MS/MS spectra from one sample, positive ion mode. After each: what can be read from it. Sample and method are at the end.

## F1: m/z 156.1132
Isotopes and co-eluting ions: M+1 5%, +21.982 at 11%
111.092 100 C6H11N2+ (CH3NO lost)
156.113 16 C7H14N3O+ precursor
84.081 13 C5H10N+ (C2H4N2O lost)
112.075 5 C6H10NO+ (CH4N2 lost)
-> Ion C7H14N3O+, likely [M+H]+ of C7H13N3O; structure open. Class: Carboxylic acids and derivatives. RT 8.7 min. CE 30.

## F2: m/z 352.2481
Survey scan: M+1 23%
74.096 100 C4H12N+
80.948 14
219.003 5
-> Ion formula probably C20H34NO4+. RT 8.7 min. CE 30.

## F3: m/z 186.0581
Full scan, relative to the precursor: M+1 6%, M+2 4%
186.058 100 C8H12NO2S+ precursor
106.065 6 C7H8N+ (CH4O2S lost)
168.047 2 C8H10NOS+ (H2O lost)
93.057 1 C6H7N+•
-> Ion formula probably C8H12NO2S+. The call may need more than this one scan. RT 8.7 min. CE 30.

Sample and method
Organism: Homo sapiens
MS platform: Thermo Q Exactive HF hybrid Orbitrap
Genotype: HADHA mutant
Mass range: lowmz
Method: reversed phase C18, positive mode
Time: 12 days
Treatment: fatty acid supplementation
Material: iPSC-derived cardiomyocytes
Title: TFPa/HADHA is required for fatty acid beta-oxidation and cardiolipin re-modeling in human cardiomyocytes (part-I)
